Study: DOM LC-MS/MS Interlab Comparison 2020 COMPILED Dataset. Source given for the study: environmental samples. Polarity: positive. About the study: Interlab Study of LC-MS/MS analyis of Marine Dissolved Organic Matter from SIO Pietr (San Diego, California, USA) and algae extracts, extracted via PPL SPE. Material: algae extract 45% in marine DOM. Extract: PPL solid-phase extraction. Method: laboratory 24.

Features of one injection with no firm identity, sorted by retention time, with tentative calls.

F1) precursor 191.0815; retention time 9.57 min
59.0494 102 C3H7O+
97.0649 36 C6H9O+ loss of C4H2N2O
113.0598 132 C6H9O2+ loss of C4H2N2
123.0441 32 C7H7O2+ loss of C3H4N2
127.0754 30
128.0788 35
141.0547 135
141.0911 78
147.0554 331 C8H7N2O+ loss of C2H4O
156.0738 32
159.0653 104
173.0809 42
174.0844 61
191.0816 999 C10H11N2O2+ precursor
Likely formula C10H10N2O2 ([M+H]+, ion C10H11N2O2+).
Candidates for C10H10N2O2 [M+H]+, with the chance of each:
  3-(2-Hydroxyethyl)quinazolin-4(3H)-one, O=c1c2ccccc2ncn1CCO (0.35)
  other (0.65)

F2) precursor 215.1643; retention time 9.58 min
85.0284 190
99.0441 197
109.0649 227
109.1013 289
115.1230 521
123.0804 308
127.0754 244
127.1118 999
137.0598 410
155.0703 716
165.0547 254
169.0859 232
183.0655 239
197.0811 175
Likely formula C12H22O3 ([M+H]+, ion C12H23O3+).

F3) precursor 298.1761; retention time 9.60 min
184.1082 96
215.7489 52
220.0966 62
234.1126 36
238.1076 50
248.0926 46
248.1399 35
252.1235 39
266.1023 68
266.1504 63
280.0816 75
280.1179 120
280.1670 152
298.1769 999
Mass differences fit CH4O to 266.1504.

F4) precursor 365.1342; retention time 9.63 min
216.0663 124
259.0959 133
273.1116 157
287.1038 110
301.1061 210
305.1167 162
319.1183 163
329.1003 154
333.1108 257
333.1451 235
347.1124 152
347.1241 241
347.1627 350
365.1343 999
Mass differences fit H2O to 347.1241.

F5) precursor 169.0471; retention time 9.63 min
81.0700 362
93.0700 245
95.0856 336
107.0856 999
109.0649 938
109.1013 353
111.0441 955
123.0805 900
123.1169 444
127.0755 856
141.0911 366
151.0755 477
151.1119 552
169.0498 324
Tentative composition C6H10NaO4+. Much of the strong signal is not assigned to this ion.

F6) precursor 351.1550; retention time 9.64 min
216.0239 83
231.1017 61 C14H15O3+
259.0957 68
287.0901 75
287.1271 70
291.1357 95
301.1204 73
305.1393 62
315.1216 62
319.1296 221 C16H19N2O5+ loss of CH4O
333.0963 66
333.1082 79
333.1446 158 C17H21N2O5+ loss of H2O
351.1553 999 C17H23N2O6+ precursor
Tentative composition C17H23N2O6+. This scan alone may not settle the call.

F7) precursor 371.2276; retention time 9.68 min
73.0469 66
87.0442 34
89.0598 999 C4H9O2+ (*CCOCCO)
91.0575 213
133.0861 810 C6H13O3+ (*CCOCCOCCO)
177.1123 278 C8H17O4+ (*CCOCCOCCOCCO)
216.9002 45
221.1389 33
268.9789 36
283.1756 39
285.0100 240
303.0206 35
355.0700 210
371.2277 175 C16H35O9+ precursor
Likely Octaethylene glycol, OCCOCCOCCOCCOCCOCCOCCOCCO (C16H34O9, [M+H]+). Likely class: Organooxygen compounds.
Candidates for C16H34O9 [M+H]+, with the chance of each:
  Octaethylene glycol, OCCOCCOCCOCCOCCOCCOCCOCCO (0.88)
  other (0.12)

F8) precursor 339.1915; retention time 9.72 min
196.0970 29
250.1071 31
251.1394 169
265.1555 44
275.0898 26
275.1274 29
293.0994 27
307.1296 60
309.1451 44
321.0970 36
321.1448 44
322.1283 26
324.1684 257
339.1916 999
Candidate ion formulas, none certain: C17H27N2O5+ 0.22.

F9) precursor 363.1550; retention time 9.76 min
213.1021 88 C13H13N2O+
217.0682 38
227.1067 33
243.1019 30
251.0475 31
287.1394 999 C16H19N2O3+ loss of C2H4O3
299.1284 39
317.1013 33
319.1659 38
331.0922 34
331.1293 398 C17H19N2O5+ loss of CH4O
345.0977 37
345.1450 57 C18H21N2O5+ loss of H2O
363.1555 829 C18H23N2O6+ precursor
Likely formula C18H22N2O6 ([M+H]+, ion C18H23N2O6+).

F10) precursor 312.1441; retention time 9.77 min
220.0970 147 C12H14NO3+ loss of C3H8O3
238.1078 126 C12H16NO4+ loss of C3H6O2
252.0862 183 C12H14NO5+ loss of C3H8O
252.1231 153 C13H18NO4+ loss of C2H4O2
262.0716 234
262.1078 151 C14H16NO4+ loss of CH6O2
266.1031 114 C13H16NO5+ loss of C2H6O
266.1376 172
276.0872 113
280.0813 251
280.1165 195
294.0972 572
294.1331 407 C15H20NO5+ loss of H2O
312.1428 999 C15H22NO6+ precursor
Likely formula C15H21NO6 ([M+H]+, ion C15H22NO6+).
Candidates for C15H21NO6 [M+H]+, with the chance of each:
  Domoic acid, CC(=CC=CC(C)C(=O)O)C1CNC(C(=O)O)C1CC(=O)O (0.20)
  other (0.80)

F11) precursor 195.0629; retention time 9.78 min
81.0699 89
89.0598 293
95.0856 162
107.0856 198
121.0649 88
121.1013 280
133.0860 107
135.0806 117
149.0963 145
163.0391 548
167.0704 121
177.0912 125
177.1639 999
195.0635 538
Composition C8H12NaO4+; not identified further. This ion alone may not settle the call.

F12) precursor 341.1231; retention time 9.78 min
189.0912 442 C12H13O2+
203.1067 465 C13H15O2+
217.0864 470 C13H13O3+
231.1021 587 C14H15O3+
249.1123 498 C14H17O4+ loss of C2H4O4
259.0964 469 C15H15O4+ loss of CH6O4
263.0917 473 C14H15O5+ loss of C2H6O3
263.1398 450
277.1068 999 C15H17O5+ loss of CH2O2 + H2O
295.1182 497 C15H19O6+ loss of CH2O2
305.1011 638
309.1463 602
323.1130 796 C16H19O7+ loss of H2O
324.1440 468
Likely formula C16H20O8 ([M+H]+, ion C16H21O8+).

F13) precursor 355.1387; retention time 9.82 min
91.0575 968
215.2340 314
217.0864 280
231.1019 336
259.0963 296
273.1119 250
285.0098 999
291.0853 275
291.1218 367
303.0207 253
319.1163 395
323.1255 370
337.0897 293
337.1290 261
Tentative composition C17H23O8+. This ion alone may not settle the call.

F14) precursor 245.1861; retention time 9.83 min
69.0699 41 C5H9+
72.0809 104 C4H10N+
86.0965 999 C5H12N+
87.0443 47 C4H7O2+
115.0391 180 C5H7O3+
132.1021 371 C6H14NO2+
153.0549 47
167.0705 103
181.0860 49
185.1651 115 C10H21N2O+ loss of C2H4O2
195.0655 51
199.0966 45
227.0911 46
245.1862 648 C12H25N2O3+ precursor
Likely formula C12H24N2O3 ([M+H]+, ion C12H25N2O3+).
Candidates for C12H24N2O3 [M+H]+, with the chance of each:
  H-Leu-Ile-OH, CCC(C)C(NC(=O)C(N)CC(C)C)C(=O)O (0.13)
  other (0.87)

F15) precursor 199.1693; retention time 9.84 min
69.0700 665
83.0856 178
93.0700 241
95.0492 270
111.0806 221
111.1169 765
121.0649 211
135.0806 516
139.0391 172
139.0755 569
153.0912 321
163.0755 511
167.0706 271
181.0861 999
Composition C12H23O2+; not identified further. Much of the strong signal is not assigned to this ion.

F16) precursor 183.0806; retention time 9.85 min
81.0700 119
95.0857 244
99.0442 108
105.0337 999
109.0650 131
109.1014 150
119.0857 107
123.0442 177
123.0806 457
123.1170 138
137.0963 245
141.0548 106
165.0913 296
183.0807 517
Tentatively Benzophenone, O=C(c1ccccc1)c1ccccc1 or a related isomer (C13H10O, [M+H]+).

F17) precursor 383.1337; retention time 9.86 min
231.1018 487 C14H15O3+
245.0808 487 C14H13O4+
259.0964 524 C15H15O4+
273.1117 542 C16H17O4+
287.0908 592 C16H15O5+ loss of C2H8O4
301.1088 580
319.0818 448 C16H15O7+ loss of C2H8O2
319.1167 999
337.1282 456 C17H21O7+ loss of CH2O2
347.1116 910
351.1188 419
365.0868 451
365.1195 885
383.1329 768 C18H23O9+ precursor
Likely formula C18H22O9 ([M+H]+, ion C18H23O9+).

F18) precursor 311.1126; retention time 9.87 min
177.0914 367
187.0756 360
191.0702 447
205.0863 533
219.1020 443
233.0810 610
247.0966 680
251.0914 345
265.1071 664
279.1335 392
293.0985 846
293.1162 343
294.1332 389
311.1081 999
Mass differences fit CH2O2 to 265.1071, C2H4O2 to 251.0914, CH2O2 + H2O to 247.0966.

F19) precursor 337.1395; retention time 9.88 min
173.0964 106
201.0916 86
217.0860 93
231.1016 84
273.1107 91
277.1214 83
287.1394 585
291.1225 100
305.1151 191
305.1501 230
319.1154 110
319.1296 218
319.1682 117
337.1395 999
Tentative composition C16H21N2O6+.

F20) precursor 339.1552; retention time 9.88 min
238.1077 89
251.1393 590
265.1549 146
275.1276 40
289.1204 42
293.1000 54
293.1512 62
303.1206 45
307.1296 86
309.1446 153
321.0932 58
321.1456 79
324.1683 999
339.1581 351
Tentative composition C16H23N2O6+.

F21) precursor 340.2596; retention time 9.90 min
96.0809 70 C6H10N+
113.1074 39 C6H13N2+
114.0915 91 C6H12NO+
209.1651 332 C12H21N2O+
226.1915 48 C12H24N3O+
227.1756 162 C12H23N2O2+
322.2491 781 C18H32N3O2+ loss of H2O
340.2598 999 C18H34N3O3+ precursor
Likely O=C1CCCCCNC(=O)CCCCCNC(=O)CCCCCN1 (C18H33N3O3, [M+H]+).
Candidates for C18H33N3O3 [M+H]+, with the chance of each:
  O=C1CCCCCNC(=O)CCCCCNC(=O)CCCCCN1 (0.74)
  other (0.26)

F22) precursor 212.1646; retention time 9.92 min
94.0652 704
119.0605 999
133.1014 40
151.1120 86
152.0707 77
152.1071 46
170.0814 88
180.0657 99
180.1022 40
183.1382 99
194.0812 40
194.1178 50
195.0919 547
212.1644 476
Tentative composition C12H22NO2+.

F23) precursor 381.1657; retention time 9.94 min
164.0708 568 C9H10NO2+
196.0971 614 C10H14NO3+
229.0864 138 C14H13O3+
229.1225 134 C15H17O2+
285.1113 131
317.0995 178
317.1392 130
335.1103 205
345.0951 148
345.1345 158
349.1403 455 C17H21N2O6+ loss of CH4O
363.1087 185
363.1552 216 C18H23N2O6+ loss of H2O
381.1662 999 C18H25N2O7+ precursor
Likely formula C18H24N2O7 ([M+H]+, ion C18H25N2O7+). This scan alone may not settle the call.

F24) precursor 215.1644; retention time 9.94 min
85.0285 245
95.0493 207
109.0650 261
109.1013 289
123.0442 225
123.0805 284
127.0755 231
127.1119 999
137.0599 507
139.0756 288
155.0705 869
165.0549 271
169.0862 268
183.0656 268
Likely formula C12H22O3 ([M+H]+, ion C12H23O3+).

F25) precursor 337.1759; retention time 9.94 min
217.0861 85 C13H13O3+
231.1017 95 C14H15O3+
273.1111 129
277.1205 81
287.1393 397 C16H19N2O3+ loss of CH6O2
291.0870 79
291.1191 83
301.1053 74
305.1145 204
305.1499 188 C16H21N2O4+ loss of CH4O
319.1157 76
319.1294 198
319.1674 94
337.1760 999 C17H25N2O5+ precursor
Tentative composition C17H25N2O5+. The call may need more than this one scan.

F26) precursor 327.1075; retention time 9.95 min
98.9843 999
174.9924 375
175.0751 153 C11H11O2+
205.0861 135 C12H13O3+
217.0864 143 C13H13O3+
221.0813 156 C12H13O4+
235.0966 149 C13H15O4+ loss of C2H4O4
263.0914 226 C14H15O5+ loss of CH2O2 + H2O
263.1285 138
281.1025 204 C14H17O6+ loss of CH2O2
291.1232 138
309.0968 275 C15H17O7+ loss of H2O
310.1289 153
327.1081 259 C15H19O8+ precursor
Likely formula C15H18O8 ([M+H]+, ion C15H19O8+).

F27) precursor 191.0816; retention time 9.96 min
59.0494 270 C3H7O+
81.0699 85 C6H9+
95.0856 121 C7H11+ loss of C3N2O2
97.0649 256 C6H9O+ loss of C4H2N2O
109.0285 66 C6H5O2+ loss of C4H6N2
113.0598 367 C6H9O2+ loss of C4H2N2
123.0805 129 C8H11O+ loss of C2N2O
141.0548 455
141.0911 506
145.1013 82
147.0554 99 C8H7N2O+ loss of C2H4O
173.0712 999 C10H9N2O+ loss of H2O
173.0961 65
191.0815 904 C10H11N2O2+ precursor
Likely formula C10H10N2O2 ([M+H]+, ion C10H11N2O2+).

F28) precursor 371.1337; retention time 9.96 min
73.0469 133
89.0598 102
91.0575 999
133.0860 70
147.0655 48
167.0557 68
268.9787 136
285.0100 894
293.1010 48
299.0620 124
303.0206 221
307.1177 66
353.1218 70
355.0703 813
Likely formula C17H22O9 ([M+H]+, ion C17H23O9+). Much of the strong signal is not assigned to this ion.

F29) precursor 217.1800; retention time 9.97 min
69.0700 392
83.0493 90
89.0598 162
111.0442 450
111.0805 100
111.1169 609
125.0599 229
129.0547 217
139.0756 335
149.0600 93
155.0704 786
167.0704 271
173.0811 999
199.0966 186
Likely formula C12H24O3 ([M+H]+, ion C12H25O3+). Much of the strong signal is not assigned to this ion.
